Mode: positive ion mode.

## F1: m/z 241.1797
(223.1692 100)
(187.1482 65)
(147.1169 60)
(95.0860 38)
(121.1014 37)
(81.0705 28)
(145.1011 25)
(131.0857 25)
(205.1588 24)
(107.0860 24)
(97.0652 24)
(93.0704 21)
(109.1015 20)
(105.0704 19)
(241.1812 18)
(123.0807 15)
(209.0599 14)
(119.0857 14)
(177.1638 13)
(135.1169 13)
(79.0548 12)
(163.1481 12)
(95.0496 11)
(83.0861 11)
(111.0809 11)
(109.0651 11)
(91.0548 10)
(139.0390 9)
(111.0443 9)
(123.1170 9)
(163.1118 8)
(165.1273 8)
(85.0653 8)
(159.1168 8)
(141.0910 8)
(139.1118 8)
A weak lead: FA 14:2;O, C14H24O3, [M+H]+. RT 9.0 min.
Peak formulas, by exact mass: 241.1812 C14H25O3+ precursor | 223.1692 C14H23O2+ (H2O lost) | 205.1588 C14H21O+ (2 H2O lost) | 187.1482 C14H19+ (3 H2O lost) | 177.1638 C13H21+ (CH2O2 + H2O lost) | 165.1273 C11H17O+ (C3H8O2 lost) | 163.1481 C12H19+ (C2H6O3 lost) | 163.1118 C11H15O+ (C3H10O2 lost) | 159.1168 C12H15+ (C2H10O3 lost) | 147.1169 C11H15+ (C3H10O3 lost) | 145.1011 C11H13+ (C3H12O3 lost) | 141.0910 C8H13O2+ | 139.1118 C9H15O+ | 135.1169 C10H15+ | 131.0857 C10H11+ | 123.1170 C9H15+ | 119.0857 C9H11+ | 111.0809 C7H11O+ | 111.0443 C6H7O2+ | 109.1015 C8H13+ | 109.0651 C7H9O+ | 107.0860 C8H11+ | 105.0704 C8H9+ | 97.0652 C6H9O+ | 95.0860 C7H11+ | 95.0496 C6H7O+ | 93.0704 C7H9+ | 91.0548 C7H7+ | 85.0653 C5H9O+ | 83.0861 C6H11+ | 81.0705 C6H9+ | 79.0548 C6H7+

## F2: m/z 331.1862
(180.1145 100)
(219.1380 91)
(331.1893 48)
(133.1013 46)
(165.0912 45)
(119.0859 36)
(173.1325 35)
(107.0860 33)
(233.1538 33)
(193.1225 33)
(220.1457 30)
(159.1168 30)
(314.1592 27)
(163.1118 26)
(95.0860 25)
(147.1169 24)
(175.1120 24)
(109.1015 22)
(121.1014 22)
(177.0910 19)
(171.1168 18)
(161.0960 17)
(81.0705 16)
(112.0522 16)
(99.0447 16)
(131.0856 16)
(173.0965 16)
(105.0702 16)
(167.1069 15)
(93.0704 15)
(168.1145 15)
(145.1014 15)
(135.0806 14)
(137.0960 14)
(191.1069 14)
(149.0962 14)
Tentative composition C15H27N2O6+. Another ion of the same compound would help confirm this. RT 9.1 min.
Peak formulas, by exact mass: 331.1893 C15H27N2O6+ precursor | 220.1457 C14H20O2+• | 219.1380 C14H19O2+ | 193.1225 C12H17O2+ | 191.1069 C12H15O2+ | 180.1145 C11H16O2+• | 177.0910 C11H13O2+ | 175.1120 C12H15O+ | 173.1325 C13H17+ | 173.0965 C12H13O+ | 171.1168 C13H15+ | 167.1069 C10H15O2+ | 165.0912 C10H13O2+ | 163.1118 C11H15O+ | 161.0960 C11H13O+ | 159.1168 C12H15+ | 149.0962 C10H13O+ | 147.1169 C11H15+ | 145.1014 C11H13+ | 137.0960 C9H13O+ | 133.1013 C10H13+ | 131.0856 C10H11+ | 119.0859 C9H11+ | 109.1015 C8H13+ | 107.0860 C8H11+ | 105.0702 C8H9+ | 99.0447 C5H7O2+ | 95.0860 C7H11+ | 93.0704 C7H9+ | 81.0705 C6H9+

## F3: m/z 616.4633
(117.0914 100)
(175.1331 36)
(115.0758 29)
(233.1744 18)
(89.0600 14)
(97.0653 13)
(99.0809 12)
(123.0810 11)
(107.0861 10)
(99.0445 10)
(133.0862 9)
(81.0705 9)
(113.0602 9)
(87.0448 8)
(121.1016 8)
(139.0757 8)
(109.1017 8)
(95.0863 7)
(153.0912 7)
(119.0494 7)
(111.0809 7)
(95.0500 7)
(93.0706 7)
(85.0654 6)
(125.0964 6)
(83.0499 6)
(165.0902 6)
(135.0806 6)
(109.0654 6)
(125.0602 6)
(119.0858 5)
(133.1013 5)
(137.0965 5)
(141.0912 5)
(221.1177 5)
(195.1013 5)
Tentatively PPG (10), CC(O)COC(C)COC(C)COC(C)COC(C)COC(C)COC(C)COC(C)COC(C)COC(C)CO (C30H62O11, [M+NH4]+). RT 9.2 min.
Peak formulas, by exact mass: 221.1177 C13H17O3+ | 195.1013 C11H15O3+ | 175.1331 C9H19O3+ | 153.0912 C9H13O2+ | 141.0912 C8H13O2+ | 139.0757 C8H11O2+ | 137.0965 C9H13O+ | 133.1013 C10H13+ | 133.0862 C6H13O3+ | 125.0964 C8H13O+ | 125.0602 C7H9O2+ | 119.0858 C9H11+ | 119.0494 C8H7O+ | 117.0914 C6H13O2+ | 115.0758 C6H11O2+ | 113.0602 C6H9O2+ | 111.0809 C7H11O+ | 109.1017 C8H13+ | 109.0654 C7H9O+ | 107.0861 C8H11+ | 99.0809 C6H11O+ | 99.0445 C5H7O2+ | 97.0653 C6H9O+ | 95.0863 C7H11+ | 95.0500 C6H7O+ | 93.0706 C7H9+ | 89.0600 C4H9O2+ | 87.0448 C4H7O2+ | 85.0654 C5H9O+ | 83.0499 C5H7O+ | 81.0705 C6H9+
Candidates for C30H62O11 [M+NH4]+, with the chance of each: 0.65 PPG (10), CC(O)COC(C)COC(C)COC(C)COC(C)COC(C)COC(C)COC(C)COC(C)COC(C)CO | 0.07 CC(O)COC(C)COC(C)COC(C)COC(C)COCC(C)OCC(C)OCC(C)OCC(C)OCC(C)O | 0.28 other

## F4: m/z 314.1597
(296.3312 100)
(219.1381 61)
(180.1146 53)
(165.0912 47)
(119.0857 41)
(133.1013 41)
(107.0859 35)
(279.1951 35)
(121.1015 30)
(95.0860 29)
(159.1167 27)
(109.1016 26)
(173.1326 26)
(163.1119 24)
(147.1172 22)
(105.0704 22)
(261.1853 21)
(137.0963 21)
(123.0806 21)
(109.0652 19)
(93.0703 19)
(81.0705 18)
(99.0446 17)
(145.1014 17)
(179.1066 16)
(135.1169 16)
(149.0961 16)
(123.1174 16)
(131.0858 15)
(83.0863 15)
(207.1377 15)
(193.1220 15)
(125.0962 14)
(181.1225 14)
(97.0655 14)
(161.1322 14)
Ion C15H24NO6+, likely [M+NH4]+ of C15H20O6; structure open. This scan alone may not settle the call. RT 9.2 min.
Peak formulas, by exact mass: 219.1381 C14H19O2+ (CH5NO4 lost) | 207.1377 C13H19O2+ | 193.1220 C12H17O2+ | 181.1225 C11H17O2+ | 180.1146 C11H16O2+• | 179.1066 C11H15O2+ | 173.1326 C13H17+ | 165.0912 C10H13O2+ | 163.1119 C11H15O+ | 161.1322 C12H17+ | 159.1167 C12H15+ | 149.0961 C10H13O+ | 147.1172 C11H15+ | 145.1014 C11H13+ | 137.0963 C9H13O+ | 135.1169 C10H15+ | 133.1013 C10H13+ | 131.0858 C10H11+ | 125.0962 C8H13O+ | 123.1174 C9H15+ | 119.0857 C9H11+ | 109.1016 C8H13+ | 109.0652 C7H9O+ | 107.0859 C8H11+ | 105.0704 C8H9+ | 99.0446 C5H7O2+ | 97.0655 C6H9O+ | 95.0860 C7H11+ | 93.0703 C7H9+ | 83.0863 C6H11+ | 81.0705 C6H9+

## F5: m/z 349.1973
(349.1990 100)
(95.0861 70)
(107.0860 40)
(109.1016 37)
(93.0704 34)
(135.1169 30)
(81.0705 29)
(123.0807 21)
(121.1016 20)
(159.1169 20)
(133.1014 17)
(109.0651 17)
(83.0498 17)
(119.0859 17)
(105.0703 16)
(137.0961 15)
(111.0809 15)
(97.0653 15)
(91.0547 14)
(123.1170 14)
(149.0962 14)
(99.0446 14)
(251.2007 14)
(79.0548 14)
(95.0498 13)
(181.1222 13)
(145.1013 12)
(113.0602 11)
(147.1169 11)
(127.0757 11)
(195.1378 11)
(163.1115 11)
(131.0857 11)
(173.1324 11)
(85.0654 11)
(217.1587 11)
Small ions: 173.1324 C13H17+, 159.1169 C12H15+, 147.1169 C11H15+, 145.1013 C11H13+, 135.1169 C10H15+, 133.1014 C10H13+, 131.0857 C10H11+, 127.0757 C7H11O2+, 123.1170 C9H15+, 119.0859 C9H11+, 113.0602 C6H9O2+, 111.0809 C7H11O+, 109.1016 C8H13+, 109.0651 C7H9O+, 107.0860 C8H11+, 105.0703 C8H9+, 99.0446 C5H7O2+, 97.0653 C6H9O+, 95.0861 C7H11+, 95.0498 C6H7O+, 93.0704 C7H9+, 91.0547 C7H7+, 85.0654 C5H9O+, 83.0498 C5H7O+, 81.0705 C6H9+, 79.0548 C6H7+. Formula candidates: C15H29N2O7+ (score 0.44, explains 100%). RT 9.2 min.

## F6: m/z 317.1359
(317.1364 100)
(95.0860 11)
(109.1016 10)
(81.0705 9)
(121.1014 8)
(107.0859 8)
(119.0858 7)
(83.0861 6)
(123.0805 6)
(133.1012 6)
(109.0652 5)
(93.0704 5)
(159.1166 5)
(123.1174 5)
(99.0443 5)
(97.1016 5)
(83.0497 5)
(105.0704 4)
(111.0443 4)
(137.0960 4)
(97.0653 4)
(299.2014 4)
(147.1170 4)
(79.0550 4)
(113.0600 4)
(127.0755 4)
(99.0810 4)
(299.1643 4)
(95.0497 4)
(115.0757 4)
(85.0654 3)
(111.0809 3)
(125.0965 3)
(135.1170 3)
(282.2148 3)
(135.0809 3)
Ion C16H22NaO5+, likely [M+Na]+ of C16H22O5; structure open. This scan alone may not settle the call. RT 9.2 min.
Peak formulas, by exact mass: 317.1364 C16H22NaO5+ precursor | 159.1166 C12H15+ | 147.1170 C11H15+ | 137.0960 C9H13O+ | 135.1170 C10H15+ | 133.1012 C10H13+ | 127.0755 C7H11O2+ | 125.0965 C8H13O+ | 123.1174 C9H15+ | 119.0858 C9H11+ | 115.0757 C6H11O2+ | 113.0600 C6H9O2+ | 111.0809 C7H11O+ | 111.0443 C6H7O2+ | 109.1016 C8H13+ | 109.0652 C7H9O+ | 107.0859 C8H11+ | 105.0704 C8H9+ | 99.0810 C6H11O+ | 99.0443 C5H7O2+ | 97.1016 C7H13+ | 97.0653 C6H9O+ | 95.0860 C7H11+ | 95.0497 C6H7O+ | 93.0704 C7H9+ | 85.0654 C5H9O+ | 83.0861 C6H11+ | 83.0497 C5H7O+ | 81.0705 C6H9+ | 79.0550 C6H7+

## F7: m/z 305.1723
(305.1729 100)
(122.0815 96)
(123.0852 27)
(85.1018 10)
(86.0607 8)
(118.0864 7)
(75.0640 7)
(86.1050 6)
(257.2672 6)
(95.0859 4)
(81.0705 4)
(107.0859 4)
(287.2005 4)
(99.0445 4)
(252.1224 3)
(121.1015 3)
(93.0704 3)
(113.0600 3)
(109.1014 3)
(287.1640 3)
The ion is C16H26NaO4+. Another ion of the same compound would help confirm this. RT 9.2 min.

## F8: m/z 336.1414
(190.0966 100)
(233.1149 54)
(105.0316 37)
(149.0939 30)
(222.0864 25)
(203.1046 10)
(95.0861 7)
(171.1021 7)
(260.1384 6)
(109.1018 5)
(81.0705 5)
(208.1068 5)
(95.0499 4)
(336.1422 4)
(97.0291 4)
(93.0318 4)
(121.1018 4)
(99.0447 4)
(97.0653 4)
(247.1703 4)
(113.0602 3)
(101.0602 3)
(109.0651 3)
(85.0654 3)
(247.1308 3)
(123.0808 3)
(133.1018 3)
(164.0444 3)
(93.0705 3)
Ion C15H23NNaO6+, likely [M+Na]+ of C15H23NO6; structure open. RT 9.3 min.
Peak formulas, by exact mass: 336.1422 C15H23NNaO6+ precursor | 233.1149 C12H18NaO3+ | 203.1046 C11H16NaO2+ | 171.1021 C9H15O3+ | 149.0939 C8H14NaO+ | 109.1018 C8H13+ | 105.0316 C5H6NaO+ | 95.0861 C7H11+ | 95.0499 C6H7O+ | 81.0705 C6H9+

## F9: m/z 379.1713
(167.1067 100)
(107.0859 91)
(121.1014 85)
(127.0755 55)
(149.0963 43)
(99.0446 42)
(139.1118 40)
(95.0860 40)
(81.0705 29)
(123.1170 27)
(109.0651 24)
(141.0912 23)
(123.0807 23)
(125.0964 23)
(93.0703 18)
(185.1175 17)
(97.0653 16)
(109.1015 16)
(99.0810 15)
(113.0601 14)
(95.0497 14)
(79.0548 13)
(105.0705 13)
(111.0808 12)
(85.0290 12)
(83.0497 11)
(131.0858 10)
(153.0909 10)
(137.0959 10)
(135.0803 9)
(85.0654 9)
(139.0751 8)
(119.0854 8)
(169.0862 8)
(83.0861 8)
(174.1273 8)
Tentative composition C18H28NaO7+. Another ion of the same compound would help confirm this. RT 9.3 min.
Peak formulas, by exact mass: 185.1175 C10H17O3+ | 169.0862 C9H13O3+ | 167.1067 C10H15O2+ | 153.0909 C9H13O2+ | 149.0963 C10H13O+ | 141.0912 C8H13O2+ | 139.1118 C9H15O+ | 139.0751 C8H11O2+ | 137.0959 C9H13O+ | 131.0858 C10H11+ | 127.0755 C7H11O2+ | 125.0964 C8H13O+ | 123.1170 C9H15+ | 119.0854 C9H11+ | 113.0601 C6H9O2+ | 111.0808 C7H11O+ | 109.1015 C8H13+ | 109.0651 C7H9O+ | 107.0859 C8H11+ | 105.0705 C8H9+ | 99.0810 C6H11O+ | 99.0446 C5H7O2+ | 97.0653 C6H9O+ | 95.0860 C7H11+ | 95.0497 C6H7O+ | 93.0703 C7H9+ | 85.0654 C5H9O+ | 85.0290 C4H5O2+ | 83.0861 C6H11+ | 83.0497 C5H7O+ | 81.0705 C6H9+ | 79.0548 C6H7+

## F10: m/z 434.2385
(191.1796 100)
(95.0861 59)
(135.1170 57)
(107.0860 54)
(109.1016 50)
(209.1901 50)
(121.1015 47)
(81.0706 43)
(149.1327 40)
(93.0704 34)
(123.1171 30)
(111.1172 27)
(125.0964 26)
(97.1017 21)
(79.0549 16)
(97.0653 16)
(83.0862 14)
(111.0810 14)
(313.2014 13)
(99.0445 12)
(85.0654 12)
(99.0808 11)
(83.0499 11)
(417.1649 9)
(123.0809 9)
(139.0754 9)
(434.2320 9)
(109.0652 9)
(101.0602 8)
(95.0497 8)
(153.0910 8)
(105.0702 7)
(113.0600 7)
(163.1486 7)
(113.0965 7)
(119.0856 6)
Formula candidates: C20H36NO9+ (score 0.86, explains 100%). If right, neutral C20H32O9, [M+NH4]+. Under C20H36NO9+: assigned ions: 313.2014 C17H29O5+, 209.1901 C14H25O+, 191.1796 C14H23+, 163.1486 C12H19+, 153.0910 C9H13O2+, 149.1327 C11H17+, 139.0754 C8H11O2+, 135.1170 C10H15+, 125.0964 C8H13O+, 123.1171 C9H15+, 119.0856 C9H11+, 113.0965 C7H13O+, 113.0600 C6H9O2+, 111.1172 C8H15+, 111.0810 C7H11O+, 109.1016 C8H13+, 109.0652 C7H9O+, 107.0860 C8H11+, 105.0702 C8H9+, 101.0602 C5H9O2+, 99.0808 C6H11O+, 99.0445 C5H7O2+, 97.1017 C7H13+, 97.0653 C6H9O+, 95.0861 C7H11+, 95.0497 C6H7O+, 93.0704 C7H9+, 85.0654 C5H9O+, 83.0862 C6H11+, 83.0499 C5H7O+, 81.0706 C6H9+, 79.0549 C6H7+. RT 9.4 min.

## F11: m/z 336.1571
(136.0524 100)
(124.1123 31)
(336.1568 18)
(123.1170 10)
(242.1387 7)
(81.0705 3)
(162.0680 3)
Tentative composition C15H27ClNO5+. RT 9.4 min.
Peak formulas, by exact mass: 336.1568 C15H27ClNO5+ precursor | 242.1387 C12H20NO4+ (C3H7ClO lost) | 136.0524 C5H11ClNO+ | 124.1123 C8H14N+ | 123.1170 C9H15+
Candidates for C15H26ClNO5 [M+H]+, with the chance of each: 0.15 CC1(C)CC(OC(=O)CCC(=O)O)CC(C)(C)N1OCCCl (in silico) | 0.85 other

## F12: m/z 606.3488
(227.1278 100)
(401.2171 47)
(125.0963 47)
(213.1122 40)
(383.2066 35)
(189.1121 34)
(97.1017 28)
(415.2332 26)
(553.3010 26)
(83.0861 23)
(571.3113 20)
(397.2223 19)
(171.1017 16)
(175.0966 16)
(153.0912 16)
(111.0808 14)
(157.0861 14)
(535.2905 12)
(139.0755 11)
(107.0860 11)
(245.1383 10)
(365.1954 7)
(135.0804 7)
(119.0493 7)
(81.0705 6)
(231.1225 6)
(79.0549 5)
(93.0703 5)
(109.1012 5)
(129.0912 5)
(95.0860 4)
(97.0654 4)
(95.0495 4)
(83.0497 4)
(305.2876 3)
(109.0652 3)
Tentative composition C29H52NO12+. RT 9.4 min.
Peak formulas, by exact mass: 571.3113 C29H47O11+ (H2O + NH3 lost) | 553.3010 C29H45O10+ (2 H2O + NH3 lost) | 535.2905 C29H43O9+ (H9NO3 lost) | 415.2332 C21H35O8+ | 401.2171 C20H33O8+ | 397.2223 C21H33O7+ | 383.2066 C20H31O7+ | 245.1383 C12H21O5+ | 227.1278 C12H19O4+ | 213.1122 C11H17O4+ | 189.1121 C9H17O4+ | 175.0966 C8H15O4+ | 171.1017 C9H15O3+ | 157.0861 C8H13O3+ | 153.0912 C9H13O2+ | 139.0755 C8H11O2+ | 129.0912 C7H13O2+ | 125.0963 C8H13O+ | 119.0493 C8H7O+ | 111.0808 C7H11O+ | 109.1012 C8H13+ | 107.0860 C8H11+ | 97.1017 C7H13+ | 95.0860 C7H11+ | 93.0703 C7H9+ | 83.0861 C6H11+ | 81.0705 C6H9+ | 79.0549 C6H7+

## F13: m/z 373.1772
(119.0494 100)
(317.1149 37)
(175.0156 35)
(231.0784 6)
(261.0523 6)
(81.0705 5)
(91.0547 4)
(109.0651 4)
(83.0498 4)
Tentative composition C20H30KO4+. Another ion of the same compound would help confirm this. RT 9.4 min.
Peak formulas, by exact mass: 317.1149 C16H22KO4+ (C4H8 lost) | 261.0523 C12H14KO4+ | 231.0784 C12H16KO2+ | 175.0156 C8H8KO2+ | 119.0494 C8H7O+ | 81.0705 C6H9+

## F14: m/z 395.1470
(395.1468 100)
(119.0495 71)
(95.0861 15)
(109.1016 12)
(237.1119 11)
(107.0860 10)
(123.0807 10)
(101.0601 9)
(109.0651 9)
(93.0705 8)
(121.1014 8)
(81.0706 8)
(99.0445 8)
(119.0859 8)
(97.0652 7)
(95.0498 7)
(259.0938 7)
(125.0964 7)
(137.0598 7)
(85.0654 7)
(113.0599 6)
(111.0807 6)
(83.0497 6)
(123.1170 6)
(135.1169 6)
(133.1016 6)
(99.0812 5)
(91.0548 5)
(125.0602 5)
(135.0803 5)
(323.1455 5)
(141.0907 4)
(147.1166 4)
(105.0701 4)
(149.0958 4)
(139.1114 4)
Tentative composition C21H24NaO6+. RT 9.4 min.
Peak formulas, by exact mass: 395.1468 C21H24NaO6+ precursor | 149.0958 C10H13O+ | 147.1166 C11H15+ | 141.0907 C8H13O2+ | 139.1114 C9H15O+ | 137.0598 C8H9O2+ | 135.1169 C10H15+ | 133.1016 C10H13+ | 125.0964 C8H13O+ | 125.0602 C7H9O2+ | 123.1170 C9H15+ | 119.0859 C9H11+ | 119.0495 C8H7O+ | 113.0599 C6H9O2+ | 111.0807 C7H11O+ | 109.1016 C8H13+ | 109.0651 C7H9O+ | 107.0860 C8H11+ | 105.0701 C8H9+ | 101.0601 C5H9O2+ | 99.0812 C6H11O+ | 99.0445 C5H7O2+ | 97.0652 C6H9O+ | 95.0861 C7H11+ | 95.0498 C6H7O+ | 93.0705 C7H9+ | 91.0548 C7H7+ | 85.0654 C5H9O+ | 83.0497 C5H7O+ | 81.0706 C6H9+

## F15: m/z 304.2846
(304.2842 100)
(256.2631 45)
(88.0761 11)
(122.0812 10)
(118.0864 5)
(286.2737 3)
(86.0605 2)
The ion is C17H38NO3+. RT 9.4 min.

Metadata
Organism listed for the study: Lingulodinium
Acquired on: Q Exactive
Method: positive mode
Setting: coastal pier, red tide bloom
Material: sea spray aerosol (PPL extracted)
Title: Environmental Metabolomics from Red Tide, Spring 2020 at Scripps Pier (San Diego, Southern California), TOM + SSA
